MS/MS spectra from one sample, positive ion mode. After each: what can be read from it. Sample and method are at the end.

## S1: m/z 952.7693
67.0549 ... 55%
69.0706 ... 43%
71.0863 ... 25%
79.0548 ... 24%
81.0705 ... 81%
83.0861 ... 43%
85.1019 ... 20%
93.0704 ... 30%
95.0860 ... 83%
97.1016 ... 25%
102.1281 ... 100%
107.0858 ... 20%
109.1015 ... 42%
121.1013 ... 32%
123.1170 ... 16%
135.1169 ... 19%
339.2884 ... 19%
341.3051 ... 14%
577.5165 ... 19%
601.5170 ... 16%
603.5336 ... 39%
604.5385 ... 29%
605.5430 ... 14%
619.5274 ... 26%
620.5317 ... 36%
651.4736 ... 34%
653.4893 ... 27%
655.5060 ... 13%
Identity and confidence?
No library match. No formula scored well. Fragments with one fitting formula: 135.1169 C10H15+, 123.1170 C9H15+, 121.1013 C9H13+, 109.1015 C8H13+, 107.0858 C8H11+, 102.1281 C6H16N+, 97.1016 C7H13+, 95.0860 C7H11+, 93.0704 C7H9+, 85.1019 C6H13+, 83.0861 C6H11+, 81.0705 C6H9+, 79.0548 C6H7+, 71.0863 C5H11+, 69.0706 C5H9+, 67.0549 C5H7+. RT 12.2 min.

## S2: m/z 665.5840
67.0549 ... 9% = C5H7+
69.0706 ... 10% = C5H9+
71.0862 ... 10% = C5H11+
81.0705 ... 35% = C6H9+
83.0861 ... 11% = C6H11+
93.0703 ... 9% = C7H9+
95.0860 ... 27% = C7H11+
97.1016 ... 8% = C7H13+
105.0702 ... 9% = C8H9+
107.0858 ... 11% = C8H11+
109.1015 ... 21% = C8H13+
119.0857 ... 8% = C9H11+
121.1013 ... 10% = C9H13+
123.1169 ... 9% = C9H15+
133.1013 ... 9% = C10H13+
135.1168 ... 19% = C10H15+
147.1167 ... 29% = C11H15+
149.1323 ... 11% = C11H17+
161.1324 ... 24% = C12H17+
163.1480 ... 6% = C12H19+
175.1480 ... 11% = C13H19+
189.1637 ... 6% = C14H21+
215.1793 ... 7% = C16H23+
243.2101 ... 7% = C18H27+
279.2315 ... 12% = C18H31O2+
297.2421 ... 7% = C18H33O3+
369.3513 ... 100% = C27H45+
370.3545 ... 19%
What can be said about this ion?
C45H77O3+; most likely C45H76O3 as [M+H]+. No structure assigned. Class: Steroids and steroid derivatives. (p = 0.93). RT 12.2 min.

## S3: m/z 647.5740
67.0549 ... 34% = C5H7+
69.0706 ... 28% = C5H9+
79.0548 ... 13% = C6H7+
81.0705 ... 86% = C6H9+
83.0861 ... 25% = C6H11+
91.0546 ... 15% = C7H7+
93.0703 ... 28% = C7H9+
95.0860 ... 82% = C7H11+
97.1016 ... 20% = C7H13+
105.0702 ... 24% = C8H9+
107.0858 ... 31% = C8H11+
109.1015 ... 45% = C8H13+
119.0858 ... 23% = C9H11+
121.1014 ... 23% = C9H13+
123.1170 ... 23% = C9H15+
133.1012 ... 25% = C10H13+
135.1169 ... 33% = C10H15+
145.1013 ... 19% = C11H13+
147.1167 ... 39% = C11H15+
149.1324 ... 20% = C11H17+
159.1166 ... 21% = C12H15+
161.1323 ... 31% = C12H17+
173.1323 ... 14% = C13H17+
175.1481 ... 18% = C13H19+
279.2318 ... 31% = C18H31O2+
367.3359 ... 27% = C27H43+
369.3513 ... 74% = C27H45+
647.5753 ... 100% = C45H75O2+ (precursor)
Annotation?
Tentatively the lipid CE 18:3 (C45H74O2, [M+H]+). (p = 0.58). RT 12.2 min.

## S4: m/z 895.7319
67.0550 ... 7% = C5H7+
69.0707 ... 4% = C5H9+
71.0863 ... 3% = C5H11+
79.0550 ... 1% = C6H7+
81.0705 ... 10% = C6H9+
83.0860 ... 4% = C6H11+
91.9362 ... 2%
93.0705 ... 2% = C7H9+
95.0860 ... 9% = C7H11+
97.1018 ... 3% = C7H13+
109.1015 ... 5% = C8H13+
121.1014 ... 3% = C9H13+
123.1170 ... 3% = C9H15+
159.1174 ... 4% = C12H15+
319.2242 ... 4% = C18H32NaO3+
321.2400 ... 13% = C18H34NaO3+
322.2444 ... 1%
367.3345 ... 6%
368.3407 ... 2%
399.3615 ... 20%
400.3651 ... 8%
575.5063 ... 1%
613.4802 ... 3%
615.4939 ... 5% = C37H68NaO5+
639.4930 ... 9% = C39H68NaO5+
640.4966 ... 3%
858.6346 ... 1%
895.7346 ... 100% = C55H100NaO7+ (precursor)
Identity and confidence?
Best ion formula, uncertain: C55H100NaO7+. RT 12.2 min.

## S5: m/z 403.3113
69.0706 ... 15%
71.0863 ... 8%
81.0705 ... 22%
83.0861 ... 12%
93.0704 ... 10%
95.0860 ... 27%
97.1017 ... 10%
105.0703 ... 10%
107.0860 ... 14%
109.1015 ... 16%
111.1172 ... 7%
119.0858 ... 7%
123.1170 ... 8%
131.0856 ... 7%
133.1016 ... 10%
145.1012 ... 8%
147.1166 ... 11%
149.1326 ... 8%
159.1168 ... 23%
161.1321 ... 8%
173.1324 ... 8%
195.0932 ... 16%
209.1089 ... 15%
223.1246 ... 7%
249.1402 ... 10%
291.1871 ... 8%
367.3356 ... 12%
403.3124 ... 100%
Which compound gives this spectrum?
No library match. Formula candidates: C28H39N2+, score 0.21. Neutral losses: HCl to 367.3356. Fragments with one fitting formula: 159.1168 C12H15+, 149.1326 C11H17+, 145.1012 C11H13+, 133.1016 C10H13+, 131.0856 C10H11+, 123.1170 C9H15+, 119.0858 C9H11+, 111.1172 C8H15+, 109.1015 C8H13+, 107.0860 C8H11+, 105.0703 C8H9+, 97.1017 C7H13+, 95.0860 C7H11+, 93.0704 C7H9+, 83.0861 C6H11+, 81.0705 C6H9+, 71.0863 C5H11+, 69.0706 C5H9+. RT 12.2 min.

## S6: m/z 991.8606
69.0706 ... 40% = C5H9+
71.0610 ... 19% = C3H7N2+
71.0862 ... 18% = C5H11+
74.0970 ... 22% = C4H12N+
79.0548 ... 57% = C6H7+
81.0705 ... 100% = C6H9+
83.0861 ... 29% = C6H11+
88.1127 ... 26% = C5H14N+
91.0547 ... 61% = C7H7+
93.0704 ... 50% = C7H9+
95.0860 ... 94% = C7H11+
97.1017 ... 21% = C7H13+
105.0702 ... 38% = C8H9+
107.0858 ... 35% = C8H11+
109.1015 ... 53% = C8H13+
117.0702 ... 21% = C9H9+
119.0858 ... 31% = C9H11+
121.1015 ... 25% = C9H13+
123.1169 ... 23% = C9H15+
131.0855 ... 30% = C10H11+
133.1012 ... 21% = C10H13+
135.1169 ... 22% = C10H15+
145.1012 ... 21% = C11H13+
147.1172 ... 22% = C11H15+
149.1323 ... 17% = C11H17+
159.1172 ... 20% = C12H15+
954.7708 ... 21%
955.7462 ... 20%
Which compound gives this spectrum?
Tentatively the lipid HexCer 54:4;O2 (C60H111NO8, [M+NH4]+). A better scan would help confirm this. (p = 0.68). RT 12.1 min.

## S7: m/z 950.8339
67.0550 ... 30% = C5H7+
69.0706 ... 27% = C5H9+
71.0862 ... 14% = C5H11+
79.0549 ... 12% = C6H7+
81.0705 ... 50% = C6H9+
83.0862 ... 31% = C6H11+
85.1017 ... 15% = C6H13+
93.0704 ... 15% = C7H9+
95.0860 ... 47% = C7H11+
97.1017 ... 17% = C7H13+
102.1282 ... 100%
107.0859 ... 10% = C8H11+
109.1015 ... 23% = C8H13+
111.1169 ... 8% = C8H15+
121.1014 ... 15% = C9H13+
123.1168 ... 9% = C9H15+
135.1171 ... 12% = C10H15+
149.1325 ... 8% = C11H17+
339.2895 ... 9% = C21H39O3+
577.5181 ... 12% = C37H69O4+
601.5197 ... 16%
603.5343 ... 36% = C39H71O4+
604.5413 ... 9%
617.5138 ... 22%
619.5292 ... 57% = C39H71O5+
620.5334 ... 13%
883.7740 ... 8% = C57H103O6+ (CH9NO2 lost)
915.7997 ... 8% = C58H107O7+ (H2O + NH3 lost)
What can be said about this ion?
Best ion formula, uncertain: C58H112NO8+. (p = 0.51). RT 12.2 min.

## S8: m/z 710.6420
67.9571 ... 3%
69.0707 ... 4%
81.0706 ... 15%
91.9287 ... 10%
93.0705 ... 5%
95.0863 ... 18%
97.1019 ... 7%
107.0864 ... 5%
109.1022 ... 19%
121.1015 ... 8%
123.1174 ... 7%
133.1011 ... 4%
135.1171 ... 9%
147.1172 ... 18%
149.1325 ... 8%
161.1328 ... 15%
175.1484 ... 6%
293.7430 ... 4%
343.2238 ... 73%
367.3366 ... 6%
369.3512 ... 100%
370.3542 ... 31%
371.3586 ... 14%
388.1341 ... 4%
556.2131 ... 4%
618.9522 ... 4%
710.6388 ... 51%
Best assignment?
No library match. No formula scored well. Fragments with one fitting formula: 161.1328 C12H17+, 149.1325 C11H17+, 147.1172 C11H15+, 135.1171 C10H15+, 123.1174 C9H15+, 121.1015 C9H13+, 109.1022 C8H13+, 97.1019 C7H13+, 95.0863 C7H11+, 81.0706 C6H9+. RT 12.2 min.

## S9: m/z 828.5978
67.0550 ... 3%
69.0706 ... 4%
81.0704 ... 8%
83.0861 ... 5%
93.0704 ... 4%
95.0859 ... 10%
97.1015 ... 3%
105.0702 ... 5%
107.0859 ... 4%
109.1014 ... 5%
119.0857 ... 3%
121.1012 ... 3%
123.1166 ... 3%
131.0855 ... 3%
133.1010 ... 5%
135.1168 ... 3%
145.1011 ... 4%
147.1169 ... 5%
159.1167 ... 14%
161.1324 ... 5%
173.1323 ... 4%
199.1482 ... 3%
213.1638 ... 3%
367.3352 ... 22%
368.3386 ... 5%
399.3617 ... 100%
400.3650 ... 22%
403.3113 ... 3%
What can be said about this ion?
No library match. No formula scored well. Fragments with one fitting formula: 105.0702 C8H9+, 95.0859 C7H11+, 81.0704 C6H9+. RT 12.2 min.

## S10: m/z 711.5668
57.0708 ... 2%
67.0551 ... 2%
69.0707 ... 3%
74.0969 ... 3%
81.0706 ... 5% = C6H9+
83.0863 ... 2%
93.0706 ... 2%
95.0859 ... 7% = C7H11+
105.0705 ... 2%
107.0858 ... 3% = C8H11+
109.1015 ... 4% = C8H13+
119.0865 ... 2%
121.1016 ... 2%
123.1174 ... 2%
133.1018 ... 3%
135.1172 ... 3% = C10H15+
147.1168 ... 5% = C11H15+
149.1330 ... 3%
159.1171 ... 2%
161.1325 ... 4% = C12H17+
173.1331 ... 2%
343.2241 ... 71% = C20H32NaO3+
344.2273 ... 7%
369.3514 ... 12%
370.3542 ... 5%
371.3576 ... 2%
403.3128 ... 3%
711.5671 ... 100% = C47H76NaO3+ (precursor)
Which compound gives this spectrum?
Tentatively the lipid CE 20:4;O (C47H76O3, [M+Na]+). (p = 0.51). RT 12.2 min.

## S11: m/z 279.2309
67.0549 ... 51% = C5H7+
69.0706 ... 9% = C5H9+
71.0862 ... 36% = C5H11+
79.0549 ... 8% = C6H7+
81.0705 ... 71% = C6H9+
83.0862 ... 7% = C6H11+
91.0548 ... 6% = C7H7+
93.0703 ... 11% = C7H9+
95.0860 ... 56% = C7H11+
99.0809 ... 32% = C6H11O+
105.0703 ... 7% = C8H9+
107.0858 ... 9% = C8H11+
109.1015 ... 21% = C8H13+
119.0856 ... 6% = C9H11+
121.1013 ... 10% = C9H13+
123.1169 ... 11% = C9H15+
131.0856 ... 5% = C10H11+
135.1170 ... 8% = C10H15+
137.1325 ... 9% = C10H17+
147.1168 ... 20% = C11H15+
149.0233 ... 100%
150.0266 ... 7%
163.1478 ... 5% = C12H19+
165.1273 ... 13% = C11H17O+
173.1323 ... 7%
243.2106 ... 6% = C18H27+ (2 H2O lost)
261.2213 ... 9% = C18H29O+ (H2O lost)
279.2316 ... 45% = C18H31O2+ (precursor)
Which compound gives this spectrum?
Ion formula C18H31O2+; adduct and structure open. Class: Fatty Acyls. (p = 1.00). RT 12.2 min.

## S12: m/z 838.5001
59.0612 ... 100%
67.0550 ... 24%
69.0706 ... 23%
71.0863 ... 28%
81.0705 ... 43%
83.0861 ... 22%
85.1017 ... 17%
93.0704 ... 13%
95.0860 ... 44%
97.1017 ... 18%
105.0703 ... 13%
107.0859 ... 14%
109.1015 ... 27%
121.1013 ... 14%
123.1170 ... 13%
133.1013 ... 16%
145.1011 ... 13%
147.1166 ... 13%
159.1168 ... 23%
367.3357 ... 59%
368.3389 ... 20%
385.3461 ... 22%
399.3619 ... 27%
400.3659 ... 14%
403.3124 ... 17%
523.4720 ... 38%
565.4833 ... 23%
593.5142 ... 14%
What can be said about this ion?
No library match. No formula scored well. Fragments with one fitting formula: 145.1011 C11H13+, 133.1013 C10H13+, 123.1170 C9H15+, 121.1013 C9H13+, 109.1015 C8H13+, 107.0859 C8H11+, 105.0703 C8H9+, 97.1017 C7H13+, 95.0860 C7H11+, 93.0704 C7H9+, 85.1017 C6H13+, 83.0861 C6H11+, 81.0705 C6H9+, 71.0863 C5H11+, 69.0706 C5H9+, 67.0550 C5H7+, 59.0612 C2H7N2+. RT 12.1 min.

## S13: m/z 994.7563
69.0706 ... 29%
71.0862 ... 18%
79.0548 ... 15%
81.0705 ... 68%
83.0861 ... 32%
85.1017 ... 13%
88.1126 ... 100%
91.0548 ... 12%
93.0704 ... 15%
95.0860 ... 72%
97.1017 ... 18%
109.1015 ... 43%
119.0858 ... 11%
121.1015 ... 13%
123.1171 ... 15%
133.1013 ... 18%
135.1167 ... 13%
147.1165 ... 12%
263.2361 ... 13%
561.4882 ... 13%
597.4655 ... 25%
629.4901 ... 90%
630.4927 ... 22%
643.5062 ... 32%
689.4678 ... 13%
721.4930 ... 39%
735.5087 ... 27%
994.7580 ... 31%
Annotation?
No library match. No formula scored well. Fragments with one fitting formula: 135.1167 C10H15+, 133.1013 C10H13+, 123.1171 C9H15+, 121.1015 C9H13+, 119.0858 C9H11+, 109.1015 C8H13+, 97.1017 C7H13+, 95.0860 C7H11+, 93.0704 C7H9+, 91.0548 C7H7+, 88.1126 C5H14N+, 85.1017 C6H13+, 83.0861 C6H11+, 81.0705 C6H9+, 79.0548 C6H7+, 71.0862 C5H11+, 69.0706 C5H9+. RT 12.2 min.

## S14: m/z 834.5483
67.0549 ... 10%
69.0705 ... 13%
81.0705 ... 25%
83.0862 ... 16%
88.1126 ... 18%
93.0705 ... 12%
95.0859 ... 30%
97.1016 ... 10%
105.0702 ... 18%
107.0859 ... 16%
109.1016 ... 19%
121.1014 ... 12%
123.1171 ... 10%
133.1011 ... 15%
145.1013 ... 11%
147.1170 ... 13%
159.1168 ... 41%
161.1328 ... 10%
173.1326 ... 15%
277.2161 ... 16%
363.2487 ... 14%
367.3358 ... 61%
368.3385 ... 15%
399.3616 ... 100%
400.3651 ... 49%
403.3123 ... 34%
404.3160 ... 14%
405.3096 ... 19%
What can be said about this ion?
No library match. No formula scored well. Fragments with one fitting formula: 161.1328 C12H17+, 159.1168 C12H15+, 147.1170 C11H15+, 145.1013 C11H13+, 133.1011 C10H13+, 123.1171 C9H15+, 121.1014 C9H13+, 109.1016 C8H13+, 107.0859 C8H11+, 105.0702 C8H9+, 97.1016 C7H13+, 95.0859 C7H11+, 93.0705 C7H9+, 88.1126 C5H14N+, 83.0862 C6H11+, 81.0705 C6H9+, 69.0705 C5H9+, 67.0549 C5H7+. RT 12.2 min.

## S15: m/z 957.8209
67.0550 ... 68% = C5H7+
69.0706 ... 70% = C5H9+
79.0549 ... 25% = C6H7+
81.0705 ... 100% = C6H9+
83.0860 ... 55% = C6H11+
88.1126 ... 62% = C5H14N+
91.9296 ... 19%
93.0703 ... 36% = C7H9+
95.0860 ... 86% = C7H11+
96.0893 ... 10%
97.1018 ... 44% = C7H13+
107.0860 ... 22% = C8H11+
109.1015 ... 38% = C8H13+
121.1016 ... 33% = C9H13+
133.1010 ... 14% = C10H13+
135.1173 ... 29% = C10H15+
339.2893 ... 36% = C21H39O3+
340.2935 ... 11%
577.5148 ... 9% = C32H69N2O6+
602.5245 ... 10%
603.5314 ... 30% = C34H71N2O6+
604.5340 ... 29% = C38H70NO4+
639.4879 ... 27%
640.4955 ... 12%
656.5037 ... 11% = C41H68O6+•
657.5036 ... 78%
658.5042 ... 71% = C40H68NO6+
921.7451 ... 26%
Identity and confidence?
Best ion formula, uncertain: C59H109N2O7+. Another ion of the same compound would help confirm this. (p = 0.84). RT 12.2 min.

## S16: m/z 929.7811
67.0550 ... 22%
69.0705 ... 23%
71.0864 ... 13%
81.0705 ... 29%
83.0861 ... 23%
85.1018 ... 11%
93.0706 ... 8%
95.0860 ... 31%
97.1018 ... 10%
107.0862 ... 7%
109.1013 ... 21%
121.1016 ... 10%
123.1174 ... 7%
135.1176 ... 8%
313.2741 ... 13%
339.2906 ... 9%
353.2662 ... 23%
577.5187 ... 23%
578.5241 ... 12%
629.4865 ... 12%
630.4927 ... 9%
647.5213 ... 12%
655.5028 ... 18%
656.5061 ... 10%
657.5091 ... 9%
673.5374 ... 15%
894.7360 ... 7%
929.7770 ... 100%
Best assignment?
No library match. No formula scored well. Fragments with one fitting formula: 135.1176 C10H15+, 123.1174 C9H15+, 121.1016 C9H13+, 109.1013 C8H13+, 107.0862 C8H11+, 97.1018 C7H13+, 95.0860 C7H11+, 93.0706 C7H9+, 85.1018 C6H13+, 83.0861 C6H11+, 81.0705 C6H9+, 71.0864 C5H11+, 69.0705 C5H9+, 67.0550 C5H7+. RT 12.1 min.

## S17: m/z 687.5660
67.0550 ... 1%
69.0706 ... 1%
74.0971 ... 1%
81.0706 ... 2% = C6H9+
83.0862 ... 1%
93.0704 ... 1%
95.0860 ... 3% = C7H11+
105.0703 ... 1%
107.0860 ... 1%
109.1015 ... 2%
121.1012 ... 1%
123.1169 ... 1%
135.1172 ... 1%
147.1168 ... 3% = C11H15+
148.1205 ... 1%
149.1327 ... 1%
161.1325 ... 2%
162.1361 ... 1%
319.2242 ... 54% = C18H32NaO3+
320.2273 ... 6%
369.3511 ... 2%
370.3560 ... 1%
371.3596 ... 2%
372.3622 ... 1%
687.5679 ... 100% = C45H76NaO3+ (precursor)
What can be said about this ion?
C45H76NaO3+; most likely C45H76O3 as [M+Na]+. No structure assigned. Class: Steroids and steroid derivatives. (p = 0.81). RT 12.2 min.

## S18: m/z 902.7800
67.0550 ... 74% = C5H7+
69.0706 ... 45% = C5H9+
71.0862 ... 39% = C5H11+
79.0549 ... 29% = C6H7+
81.0705 ... 96% = C6H9+
83.0861 ... 39% = C6H11+
85.1018 ... 18% = C6H13+
88.1126 ... 57%
93.0704 ... 32% = C7H9+
95.0860 ... 100% = C7H11+
97.1016 ... 28% = C7H13+
105.0703 ... 17% = C8H9+
107.0859 ... 25% = C8H11+
109.1015 ... 51% = C8H13+
121.1014 ... 28% = C9H13+
123.1169 ... 22% = C9H15+
135.1169 ... 22% = C10H15+
147.1168 ... 18% = C11H15+
313.2733 ... 19% = C19H37O3+
367.3348 ... 17% = C27H43+
399.3611 ... 18% = C28H47O+
551.5042 ... 19% = C35H67O4+
589.5189 ... 57% = C38H69O4+
603.4975 ... 17% = C38H67O5+
605.5128 ... 28% = C38H69O5+
615.4979 ... 38% = C39H67O5+
617.5140 ... 20% = C39H69O5+
629.4899 ... 28%
What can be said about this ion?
Best ion formula, uncertain: C56H104NO7+. A better scan would help confirm this. (p = 0.70). RT 12.1 min.

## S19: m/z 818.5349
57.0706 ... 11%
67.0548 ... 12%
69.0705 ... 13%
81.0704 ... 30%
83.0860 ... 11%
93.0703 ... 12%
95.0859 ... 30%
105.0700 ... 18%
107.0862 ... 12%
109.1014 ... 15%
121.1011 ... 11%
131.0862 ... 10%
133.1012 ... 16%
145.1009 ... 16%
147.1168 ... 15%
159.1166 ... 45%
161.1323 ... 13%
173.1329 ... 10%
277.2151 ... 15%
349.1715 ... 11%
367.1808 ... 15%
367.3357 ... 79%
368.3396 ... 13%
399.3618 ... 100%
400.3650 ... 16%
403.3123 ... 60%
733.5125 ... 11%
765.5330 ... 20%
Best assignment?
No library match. No formula scored well. Fragments with one fitting formula: 173.1329 C13H17+, 147.1168 C11H15+, 133.1012 C10H13+, 131.0862 C10H11+, 121.1011 C9H13+, 109.1014 C8H13+, 107.0862 C8H11+, 105.0700 C8H9+, 95.0859 C7H11+, 93.0703 C7H9+, 83.0860 C6H11+, 81.0704 C6H9+, 69.0705 C5H9+, 67.0548 C5H7+, 57.0706 C4H9+. RT 12.2 min.

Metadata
Source: Homo sapiens
Extract: chloroform/methanol (2:1)
Material: plasma
Dataset: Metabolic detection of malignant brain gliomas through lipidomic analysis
